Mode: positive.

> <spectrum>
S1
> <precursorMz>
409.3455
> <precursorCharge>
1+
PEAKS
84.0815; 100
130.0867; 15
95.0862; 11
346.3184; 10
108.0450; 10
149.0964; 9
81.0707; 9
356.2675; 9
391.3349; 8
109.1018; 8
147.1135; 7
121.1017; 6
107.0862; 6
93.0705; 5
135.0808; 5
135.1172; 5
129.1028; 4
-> Fragments with one fitting formula: 149.0964 C10H13O+, 130.0867 C6H12NO2+, 121.1017 C9H13+, 109.1018 C8H13+, 108.0450 C6H6NO+, 107.0862 C8H11+, 95.0862 C7H11+, 84.0815 C5H10N+, 81.0707 C6H9+. Commonly read as 84.0815 (lysine or pipecolate immonium), though other structures fit. It comes off at 535 s.

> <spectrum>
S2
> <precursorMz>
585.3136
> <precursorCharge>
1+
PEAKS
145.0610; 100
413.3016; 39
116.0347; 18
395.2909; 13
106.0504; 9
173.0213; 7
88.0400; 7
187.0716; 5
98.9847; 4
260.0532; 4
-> Likely formula C25H49N2O11P ([M+H]+, ion C25H50N2O11P+). Likely class: Carboxylic acids and derivatives. Confidence 0.74. It comes off at 521 s.
Peaks: 88.0400 = C3H6NO2+; 98.9847 = H4O4P+; 106.0504 = C3H8NO3+; 116.0347 = C4H6NO3+; 145.0610 = C5H9N2O3+; 173.0213 = C3H10O6P+; 187.0716 = C7H11N2O4+; 260.0532 = C6H15NO8P+; 395.2909 = C22H39N2O4+ loss of C3H11O7P
Possible structures for C25H49N2O11P [M+H]+ (probability): 0.15 CC(C)CCCCCCCCCCCC(O)CC(=O)NCC(=O)NC(COP(=O)(O)OCC(O)CO)C(=O)O (in silico); 0.85 other

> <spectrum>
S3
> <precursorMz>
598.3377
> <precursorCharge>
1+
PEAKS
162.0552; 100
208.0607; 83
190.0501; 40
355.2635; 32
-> Ranked ion formulas (unconfirmed): C34H48NO8+ 0.79; C27H53NO11P+ 0.10. If C34H48NO8+: assigned ions: 355.2635 C24H35O2+, 208.0607 C10H10NO4+, 190.0501 C10H8NO3+, 162.0552 C9H8NO2+. It comes off at 508 s.

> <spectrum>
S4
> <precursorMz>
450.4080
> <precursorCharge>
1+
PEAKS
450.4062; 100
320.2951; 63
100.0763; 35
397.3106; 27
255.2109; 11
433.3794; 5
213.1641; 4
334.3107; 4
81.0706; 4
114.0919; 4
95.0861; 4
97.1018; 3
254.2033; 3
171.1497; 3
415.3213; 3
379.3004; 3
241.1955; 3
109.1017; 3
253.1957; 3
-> Likely formula C27H51N3O2 ([M+H]+, ion C27H52N3O2+). Confidence 0.89. It comes off at 530 s.
Peaks: 81.0706 = C6H9+; 95.0861 = C7H11+; 97.1018 = C7H13+; 100.0763 = C5H10NO+; 109.1017 = C8H13+; 114.0919 = C6H12NO+; 171.1497 = C9H19N2O+; 213.1641 = C16H21+; 241.1955 = C18H25+; 320.2951 = C21H38NO+ loss of C6H14N2O; 334.3107 = C22H40NO+ loss of C5H12N2O; 433.3794 = C27H49N2O2+ loss of NH3; 450.4062 = precursor
Possible structures for C27H51N3O2 [M+H]+ (probability): 0.08 CCCCCC=CCC=CCCCCCCCC(=O)NCCCCNCCCNC(C)=O (in silico); 0.92 other

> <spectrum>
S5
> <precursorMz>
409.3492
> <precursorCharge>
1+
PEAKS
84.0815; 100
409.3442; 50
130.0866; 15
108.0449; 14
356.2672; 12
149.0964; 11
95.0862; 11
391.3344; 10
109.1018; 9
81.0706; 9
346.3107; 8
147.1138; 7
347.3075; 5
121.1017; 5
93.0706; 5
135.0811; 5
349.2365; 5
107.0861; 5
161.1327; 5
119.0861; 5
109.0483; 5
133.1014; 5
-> Fragments with one fitting formula: 161.1327 C12H17+, 135.0811 C9H11O+, 130.0866 C6H12NO2+, 121.1017 C9H13+, 119.0861 C9H11+, 109.1018 C8H13+, 108.0449 C6H6NO+, 107.0861 C8H11+, 95.0862 C7H11+, 93.0706 C7H9+, 84.0815 C5H10N+, 81.0706 C6H9+. Commonly read as 84.0815 (lysine or pipecolate immonium), though other structures fit. It comes off at 536 s.

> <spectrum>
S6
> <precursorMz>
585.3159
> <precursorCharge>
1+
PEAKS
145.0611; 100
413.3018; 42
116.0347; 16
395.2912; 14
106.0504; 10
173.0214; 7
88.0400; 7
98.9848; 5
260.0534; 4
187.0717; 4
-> Likely formula C25H49N2O11P ([M+H]+, ion C25H50N2O11P+). Likely class: Carboxylic acids and derivatives. Confidence 0.74. It comes off at 523 s.
Peaks: 88.0400 = C3H6NO2+; 98.9848 = H4O4P+; 106.0504 = C3H8NO3+; 116.0347 = C4H6NO3+; 145.0611 = C5H9N2O3+; 173.0214 = C3H10O6P+; 187.0717 = C7H11N2O4+; 260.0534 = C6H15NO8P+
Possible structures for C25H49N2O11P [M+H]+ (probability): 0.15 CC(C)CCCCCCCCCCCC(O)CC(=O)NCC(=O)NC(COP(=O)(O)OCC(O)CO)C(=O)O (in silico); 0.85 other

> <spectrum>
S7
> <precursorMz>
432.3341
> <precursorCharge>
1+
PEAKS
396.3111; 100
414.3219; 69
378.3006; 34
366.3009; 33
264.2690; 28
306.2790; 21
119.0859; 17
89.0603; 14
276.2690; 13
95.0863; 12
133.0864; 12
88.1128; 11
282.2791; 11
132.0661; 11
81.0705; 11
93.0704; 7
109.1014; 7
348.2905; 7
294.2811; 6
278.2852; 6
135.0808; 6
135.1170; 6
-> Likely formula C23H45NO6 ([M+H]+, ion C23H46NO6+). Confidence 0.78. It comes off at 511 s.
Peaks: 81.0705 = C6H9+; 88.1128 = C5H14N+; 93.0704 = C7H9+; 95.0863 = C7H11+; 109.1014 = C8H13+; 119.0859 = C9H11+; 132.0661 = C5H10NO3+; 135.0808 = C9H11O+; 135.1170 = C10H15+; 264.2690 = C18H34N+ loss of C5H12O6; 278.2852 = C19H36N+ loss of C4H10O6; 282.2791 = C18H36NO+ loss of C5H10O5; 294.2811 = C19H36NO+ loss of C4H10O5; 306.2790 = C20H36NO+ loss of C3H10O5; 348.2905 = C22H38NO2+ loss of CH8O4; 366.3009 = C22H40NO3+ loss of CH6O3; 378.3006 = C23H40NO3+ loss of 3 H2O; 396.3111 = C23H42NO4+ loss of 2 H2O; 414.3219 = C23H44NO5+ loss of H2O

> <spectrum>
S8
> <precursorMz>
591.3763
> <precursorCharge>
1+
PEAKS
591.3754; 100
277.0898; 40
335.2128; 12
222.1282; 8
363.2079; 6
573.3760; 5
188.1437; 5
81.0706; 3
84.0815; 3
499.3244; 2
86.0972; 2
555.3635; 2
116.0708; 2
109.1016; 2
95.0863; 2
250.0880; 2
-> Fragments with one fitting formula: 86.0972 C5H12N+, 84.0815 C5H10N+, 81.0706 C6H9+. It comes off at 541 s.

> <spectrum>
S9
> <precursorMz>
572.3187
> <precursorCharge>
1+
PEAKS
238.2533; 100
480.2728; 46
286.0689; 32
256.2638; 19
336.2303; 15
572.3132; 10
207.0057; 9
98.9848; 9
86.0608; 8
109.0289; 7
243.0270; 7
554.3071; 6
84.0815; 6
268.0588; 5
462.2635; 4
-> Ranked ion formulas (unconfirmed): C25H51NO11P+ 0.69; C30H47NNaO8+ 0.13. If right, neutral C25H50NO11P, [M+H]+. If C25H51NO11P+: main product ions: 480.2728 C22H43NO8P+, 462.2635 C22H41NO7P+, 336.2303 C16H35NO4P+, 286.0689 C8H17NO8P+, 268.0588 C8H15NO7P+, 256.2638 C16H34NO+, 243.0270 C6H12O8P+, 238.2533 C16H32N+, 207.0057 C6H8O6P+, 109.0289 C6H5O2+, 98.9848 H4O4P+, 86.0608 C4H8NO+, 84.0815 C5H10N+. It comes off at 510 s.

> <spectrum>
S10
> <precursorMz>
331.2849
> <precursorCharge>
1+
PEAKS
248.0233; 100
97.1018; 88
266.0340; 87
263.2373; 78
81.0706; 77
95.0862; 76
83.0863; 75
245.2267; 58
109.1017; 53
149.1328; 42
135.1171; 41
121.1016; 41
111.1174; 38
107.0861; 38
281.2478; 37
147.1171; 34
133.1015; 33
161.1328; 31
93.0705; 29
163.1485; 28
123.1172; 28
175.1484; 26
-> Likely formula C19H38O4 ([M+H]+, ion C19H39O4+). Likely class: Fatty Acyls. Confidence 0.99. It comes off at 534 s.
Peaks: 81.0706 = C6H9+; 83.0863 = C6H11+; 93.0705 = C7H9+; 95.0862 = C7H11+; 97.1018 = C7H13+; 107.0861 = C8H11+; 109.1017 = C8H13+; 111.1174 = C8H15+; 121.1016 = C9H13+; 123.1172 = C9H15+; 133.1015 = C10H13+ loss of C9H26O4; 135.1171 = C10H15+ loss of C9H24O4; 147.1171 = C11H15+ loss of C8H24O4; 149.1328 = C11H17+ loss of C8H22O4; 161.1328 = C12H17+ loss of C7H22O4; 163.1485 = C12H19+ loss of C7H20O4; 175.1484 = C13H19+ loss of C6H20O4; 245.2267 = C18H29+ loss of CH10O4; 263.2373 = C18H31O+ loss of CH8O3; 281.2478 = C18H33O2+ loss of CH6O2
Possible structures for C19H38O4 [M+H]+ (probability): 0.11 methyl 10,18-dihydroxyoctadecanoate, COC(=O)CCCCCCCCC(O)CCCCCCCCO; 0.06 methyl 9,18-dihydroxyoctadecanoate, COC(=O)CCCCCCCC(O)CCCCCCCCCO; 0.83 other

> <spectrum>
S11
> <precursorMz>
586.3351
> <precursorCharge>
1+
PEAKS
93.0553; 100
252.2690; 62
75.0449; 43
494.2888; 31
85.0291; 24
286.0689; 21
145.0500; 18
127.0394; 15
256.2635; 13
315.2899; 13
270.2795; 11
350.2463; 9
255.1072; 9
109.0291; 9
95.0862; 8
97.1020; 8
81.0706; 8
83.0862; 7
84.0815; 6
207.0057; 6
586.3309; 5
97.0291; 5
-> Tentative composition C26H53NO11P+. A better scan would help confirm this. Confidence 0.65. It comes off at 539 s.
Peaks: 75.0449 = C3H7O2+; 81.0706 = C6H9+; 83.0862 = C6H11+; 84.0815 = C5H10N+; 85.0291 = C4H5O2+; 93.0553 = C3H9O3+; 95.0862 = C7H11+; 97.0291 = C5H5O2+; 97.1020 = C7H13+; 109.0291 = C6H5O2+; 127.0394 = C6H7O3+; 145.0500 = C6H9O4+; 207.0057 = C6H8O6P+; 252.2690 = C17H34N+; 255.1072 = C9H19O8+; 256.2635 = C16H34NO+; 270.2795 = C17H36NO+; 286.0689 = C8H17NO8P+; 315.2899 = C19H39O3+; 350.2463 = C17H37NO4P+; 494.2888 = C23H45NO8P+ loss of C3H8O3; 586.3309 = precursor

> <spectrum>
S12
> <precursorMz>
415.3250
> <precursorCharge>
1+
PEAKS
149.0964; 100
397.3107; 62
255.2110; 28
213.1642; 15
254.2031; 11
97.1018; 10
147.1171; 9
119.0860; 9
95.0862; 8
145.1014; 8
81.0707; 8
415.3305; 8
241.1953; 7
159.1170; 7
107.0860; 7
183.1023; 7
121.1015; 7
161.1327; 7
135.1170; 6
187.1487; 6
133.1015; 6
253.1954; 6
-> Fragments with one fitting formula: 161.1327 C12H17+, 159.1170 C12H15+, 149.0964 C10H13O+, 147.1171 C11H15+, 145.1014 C11H13+, 135.1170 C10H15+, 133.1015 C10H13+, 121.1015 C9H13+, 119.0860 C9H11+, 107.0860 C8H11+, 97.1018 C7H13+, 95.0862 C7H11+, 81.0707 C6H9+. It comes off at 529 s.

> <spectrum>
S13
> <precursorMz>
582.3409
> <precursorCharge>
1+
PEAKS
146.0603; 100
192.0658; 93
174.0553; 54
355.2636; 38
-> Likely formula C34H47NO7 ([M+H]+, ion C34H48NO7+). Likely class: Steroids and steroid derivatives. A better scan would help confirm this. Confidence 0.87. It comes off at 537 s.
Peaks: 146.0603 = C9H8NO+; 174.0553 = C10H8NO2+; 192.0658 = C10H10NO3+; 355.2636 = C24H35O2+
Possible structures for C34H47NO7 [M+H]+ (probability): 0.13 CC(CCC(=O)O)C1CCC2C3C(O)CC4CC(OC(=O)CC5C(=O)Nc6ccccc65)CCC4(C)C3CC(O)C12C (in silico); 0.87 other

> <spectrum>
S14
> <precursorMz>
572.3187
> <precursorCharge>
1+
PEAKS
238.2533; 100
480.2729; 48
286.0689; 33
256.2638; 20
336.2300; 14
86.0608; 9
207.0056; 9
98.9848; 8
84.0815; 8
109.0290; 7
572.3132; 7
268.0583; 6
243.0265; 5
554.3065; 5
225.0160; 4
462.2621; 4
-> Ranked ion formulas (unconfirmed): C25H51NO11P+ 0.69; C30H47NNaO8+ 0.10. If right, neutral C25H50NO11P, [M+H]+. If C25H51NO11P+: main product ions: 480.2729 C22H43NO8P+, 462.2621 C22H41NO7P+, 336.2300 C16H35NO4P+, 286.0689 C8H17NO8P+, 268.0583 C8H15NO7P+, 256.2638 C16H34NO+, 243.0265 C6H12O8P+, 238.2533 C16H32N+, 225.0160 C6H10O7P+, 207.0056 C6H8O6P+, 109.0290 C6H5O2+, 98.9848 H4O4P+, 86.0608 C4H8NO+, 84.0815 C5H10N+. It comes off at 516 s.

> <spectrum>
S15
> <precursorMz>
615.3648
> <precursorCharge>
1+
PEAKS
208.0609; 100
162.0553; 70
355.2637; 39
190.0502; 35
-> Tentative composition C34H51N2O8+. Likely class: Steroids and steroid derivatives. Confidence 0.65. It comes off at 509 s.
Peaks: 162.0553 = C9H8NO2+; 190.0502 = C10H8NO3+; 208.0609 = C10H10NO4+; 355.2637 = C24H35O2+

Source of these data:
Source: Mus musculus
Instrument: Q Exactive
Study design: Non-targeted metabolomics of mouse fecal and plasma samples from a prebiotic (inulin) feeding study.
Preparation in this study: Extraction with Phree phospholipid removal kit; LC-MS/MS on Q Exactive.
Treatment: inulin prebiotic
Material: feces
Extract: Phree phospholipid removal kit
Dataset: Plasma and Fecal Samples
Keywords: metabolomics, plasma
Accession: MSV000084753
